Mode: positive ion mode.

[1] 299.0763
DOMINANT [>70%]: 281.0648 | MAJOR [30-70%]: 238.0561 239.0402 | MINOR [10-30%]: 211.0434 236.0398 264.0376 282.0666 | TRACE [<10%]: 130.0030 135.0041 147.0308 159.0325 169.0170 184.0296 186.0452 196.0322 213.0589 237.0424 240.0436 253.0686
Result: Precursor loses H2O to 281.0648, H2O + NH3 to 264.0376. Elutes at 2.9 min.

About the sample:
Study organism: Skin microbe isolates
Acquired on: impact HD
Medium: TSB
Material: culture extract of skin isolate
Setting: human skin isolate
Extract: SPE HLB, 100% MeOH elution
Title: Human Skin Microbiome Isolates
Tags: Microorganisms, Human skin, Skin isolates, Skin microbiome
